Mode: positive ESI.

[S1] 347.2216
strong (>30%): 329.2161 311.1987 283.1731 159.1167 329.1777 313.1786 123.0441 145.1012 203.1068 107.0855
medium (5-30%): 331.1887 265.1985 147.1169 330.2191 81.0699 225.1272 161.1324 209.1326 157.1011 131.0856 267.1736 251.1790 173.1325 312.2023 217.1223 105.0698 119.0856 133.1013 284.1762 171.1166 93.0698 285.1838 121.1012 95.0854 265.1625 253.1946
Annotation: C21H31O4+; most likely C21H30O4 as [M+H]+. No structure assigned. Eluted at 2.9 min.

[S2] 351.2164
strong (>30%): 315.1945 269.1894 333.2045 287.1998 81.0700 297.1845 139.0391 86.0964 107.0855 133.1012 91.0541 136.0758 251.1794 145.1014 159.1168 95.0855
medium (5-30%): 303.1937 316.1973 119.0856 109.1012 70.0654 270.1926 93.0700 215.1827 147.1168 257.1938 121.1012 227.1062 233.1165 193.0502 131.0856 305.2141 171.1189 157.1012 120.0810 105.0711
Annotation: Mass differences fit H2O to 333.2045, 2 H2O to 315.1945, 3 H2O to 297.1845, CH2O2 + H2O to 287.1998. Fragments with one fitting formula: 133.1012 C10H13+, 107.0855 C8H11+, 91.0541 C7H7+, 86.0964 C5H12N+, 81.0700 C6H9+. No formula scored well. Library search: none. Eluted at 2.9 min.

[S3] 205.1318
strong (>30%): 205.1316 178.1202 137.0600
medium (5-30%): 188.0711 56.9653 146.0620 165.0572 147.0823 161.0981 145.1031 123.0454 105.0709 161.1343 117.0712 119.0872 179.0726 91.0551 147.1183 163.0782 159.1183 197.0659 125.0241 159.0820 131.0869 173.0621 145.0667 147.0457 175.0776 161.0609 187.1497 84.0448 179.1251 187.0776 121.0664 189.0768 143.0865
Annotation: Mass differences fit HCN to 178.1202. Ion formula probably C10H18N2NaO+. This scan alone may not settle the call. Some main peaks are unassigned, so the spectrum may be mixed. Eluted at 3.0 min.

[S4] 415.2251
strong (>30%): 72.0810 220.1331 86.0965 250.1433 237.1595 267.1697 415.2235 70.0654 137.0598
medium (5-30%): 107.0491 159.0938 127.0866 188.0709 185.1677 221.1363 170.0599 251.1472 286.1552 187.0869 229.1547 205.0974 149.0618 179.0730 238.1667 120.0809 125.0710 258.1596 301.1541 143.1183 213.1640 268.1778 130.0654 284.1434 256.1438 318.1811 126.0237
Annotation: Ion formula probably C23H31N2O5+. This scan alone may not settle the call. Eluted at 2.9 min.

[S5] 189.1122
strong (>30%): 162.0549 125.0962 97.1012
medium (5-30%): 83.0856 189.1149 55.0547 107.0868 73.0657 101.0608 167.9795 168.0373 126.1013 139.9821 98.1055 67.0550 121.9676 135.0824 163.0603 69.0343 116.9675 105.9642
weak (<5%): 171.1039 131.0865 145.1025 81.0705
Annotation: Mass differences fit CH2O2 + H2O to 125.0962. Fragment formulas: 125.0962 C8H13O+, 107.0868 C8H11+, 97.1012 C7H13+, 83.0856 C6H11+, 73.0657 C4H9O+, 55.0547 C4H7+. C9H17O4+; most likely C9H16O4 as [M+H]+. No structure assigned. Eluted at 2.9 min.
Structure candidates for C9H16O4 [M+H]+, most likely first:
Azelaic acid, O=C(O)CCCCCCCC(=O)O, p=0.22
not listed, p=0.78

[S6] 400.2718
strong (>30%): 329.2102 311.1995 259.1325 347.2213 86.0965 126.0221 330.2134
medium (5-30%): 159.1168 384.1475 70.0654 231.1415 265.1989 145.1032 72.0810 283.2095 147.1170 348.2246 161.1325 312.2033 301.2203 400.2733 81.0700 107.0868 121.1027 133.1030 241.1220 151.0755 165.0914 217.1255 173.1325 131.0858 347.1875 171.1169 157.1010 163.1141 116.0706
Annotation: Ion formula probably C21H38NO6+. Likely class: Steroids and steroid derivatives. This scan alone may not settle the call. Eluted at 3.0 min.

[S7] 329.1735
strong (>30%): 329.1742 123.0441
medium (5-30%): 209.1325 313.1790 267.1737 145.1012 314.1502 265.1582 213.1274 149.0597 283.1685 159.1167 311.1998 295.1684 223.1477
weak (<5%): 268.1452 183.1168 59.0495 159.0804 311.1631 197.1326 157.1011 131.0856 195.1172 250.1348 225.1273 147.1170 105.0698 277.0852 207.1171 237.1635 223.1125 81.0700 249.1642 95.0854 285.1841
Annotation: Mass differences fit H2O to 311.1631, CH2O2 to 283.1685, CH2O2 + H2O to 265.1582, C6H10O4 to 183.1168. Ion formula probably C20H25O4+. This scan alone may not settle the call. Eluted at 2.9 min.

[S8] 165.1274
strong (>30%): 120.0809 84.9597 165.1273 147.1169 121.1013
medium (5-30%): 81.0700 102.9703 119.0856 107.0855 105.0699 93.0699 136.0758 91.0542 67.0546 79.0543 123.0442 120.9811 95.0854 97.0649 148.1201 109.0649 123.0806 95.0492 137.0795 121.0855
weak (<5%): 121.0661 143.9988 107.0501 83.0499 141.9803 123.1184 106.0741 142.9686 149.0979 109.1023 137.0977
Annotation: Mass differences fit H2O to 147.1169, C2H6O to 119.0856. Fragments with one fitting formula: 147.1169 C11H15+, 121.1013 C9H13+, 120.0809 C8H10N+, 119.0856 C9H11+, 81.0700 C6H9+. No formula scored well. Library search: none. Eluted at 2.9 min.

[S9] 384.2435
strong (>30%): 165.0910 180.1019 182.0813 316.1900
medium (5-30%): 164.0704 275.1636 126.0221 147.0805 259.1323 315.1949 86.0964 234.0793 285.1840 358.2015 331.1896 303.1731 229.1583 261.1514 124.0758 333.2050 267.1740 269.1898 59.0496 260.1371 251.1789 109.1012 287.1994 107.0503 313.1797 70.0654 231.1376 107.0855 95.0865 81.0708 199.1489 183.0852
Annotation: Fragments with one fitting formula: 109.1012 C8H13+, 107.0503 C7H7O+, 86.0964 C5H12N+, 70.0654 C4H8N+, 59.0496 C3H7O+. No formula scored well. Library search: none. Eluted at 3.0 min.

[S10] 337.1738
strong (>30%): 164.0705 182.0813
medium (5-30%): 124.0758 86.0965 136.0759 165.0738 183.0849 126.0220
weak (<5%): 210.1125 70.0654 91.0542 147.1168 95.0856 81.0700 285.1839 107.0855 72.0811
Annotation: Ion formula probably C17H25N2O5+. This scan alone may not settle the call. Eluted at 2.9 min.

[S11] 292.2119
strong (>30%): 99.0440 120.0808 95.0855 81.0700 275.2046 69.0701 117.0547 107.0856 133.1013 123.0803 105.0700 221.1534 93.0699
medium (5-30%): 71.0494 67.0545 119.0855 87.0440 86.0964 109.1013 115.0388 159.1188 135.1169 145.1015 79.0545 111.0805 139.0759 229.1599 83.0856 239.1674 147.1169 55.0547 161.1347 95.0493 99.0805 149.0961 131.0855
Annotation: Ion formula probably C14H30NO5+. This ion alone may not settle the call. Eluted at 3.0 min.

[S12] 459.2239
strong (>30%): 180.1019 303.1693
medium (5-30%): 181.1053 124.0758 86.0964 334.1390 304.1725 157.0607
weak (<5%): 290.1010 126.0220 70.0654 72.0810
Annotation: Fragments with one fitting formula: 86.0964 C5H12N+. Candidate ion formulas, none certain: C23H31N4O6+ (97% of fragment height). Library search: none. Eluted at 2.9 min.

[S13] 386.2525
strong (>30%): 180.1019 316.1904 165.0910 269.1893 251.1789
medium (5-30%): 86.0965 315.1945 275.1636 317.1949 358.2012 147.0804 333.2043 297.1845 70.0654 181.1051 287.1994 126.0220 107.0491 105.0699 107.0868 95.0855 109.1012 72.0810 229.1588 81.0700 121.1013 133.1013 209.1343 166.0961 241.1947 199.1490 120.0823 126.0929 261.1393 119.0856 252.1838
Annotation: Peaks explained: 316.1904 C19H26NO3+, 180.1019 C10H14NO2+. Ion formula probably C20H36NO6+. Eluted at 3.0 min.

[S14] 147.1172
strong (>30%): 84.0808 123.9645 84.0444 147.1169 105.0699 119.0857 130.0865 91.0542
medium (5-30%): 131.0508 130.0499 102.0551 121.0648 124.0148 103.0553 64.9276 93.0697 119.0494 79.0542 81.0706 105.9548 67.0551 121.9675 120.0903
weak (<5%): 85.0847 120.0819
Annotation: Mass differences fit C2H4 to 119.0857, C3H6 to 105.0699, C4H8 to 91.0542. Fragments with one fitting formula: 119.0857 C9H11+, 105.0699 C8H9+, 103.0553 C8H7+, 93.0697 C7H9+, 91.0542 C7H7+. No formula scored well. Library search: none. Eluted at 3.0 min.

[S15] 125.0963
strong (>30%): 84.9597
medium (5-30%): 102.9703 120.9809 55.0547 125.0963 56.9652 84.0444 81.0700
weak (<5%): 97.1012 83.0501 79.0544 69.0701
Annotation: Assigned ions: 97.1012 C7H13+, 83.0501 C5H7O+, 81.0700 C6H9+, 55.0547 C4H7+. C8H13O+; most likely C8H12O as [M+H]+. No structure assigned. Some main peaks are unassigned, so the spectrum may be mixed. Eluted at 2.9 min.

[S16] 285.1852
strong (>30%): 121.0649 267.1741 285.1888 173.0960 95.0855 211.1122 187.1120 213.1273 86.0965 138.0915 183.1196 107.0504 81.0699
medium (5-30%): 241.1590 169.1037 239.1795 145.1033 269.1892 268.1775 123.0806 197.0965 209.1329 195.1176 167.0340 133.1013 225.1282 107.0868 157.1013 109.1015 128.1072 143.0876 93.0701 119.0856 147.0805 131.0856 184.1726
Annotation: Mass differences fit H2O to 267.1741, CH2O2 to 239.1795. Fragments with one fitting formula: 133.1013 C10H13+, 107.0504 C7H7O+, 95.0855 C7H11+, 86.0965 C5H12N+, 81.0699 C6H9+. No formula scored well. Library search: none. Eluted at 2.9 min.

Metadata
Organism: Mus musculus
Acquired on: Q-Exactive
Preparation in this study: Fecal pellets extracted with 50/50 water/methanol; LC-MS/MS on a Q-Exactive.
Cage: 2
Dose: 8 weeks
Extract: 50/50 water/methanol
Latitude and longitude as deposited: 32.84 N, 117.26 W
Material: feces
Setting: In chamber
Genotype: LDLR knockout
Treatment: intermittent hypoxia (IHH)
Medium: high-fat diet
Time: collection 5
Data set: Mouse Fecal Metabolites
Accession: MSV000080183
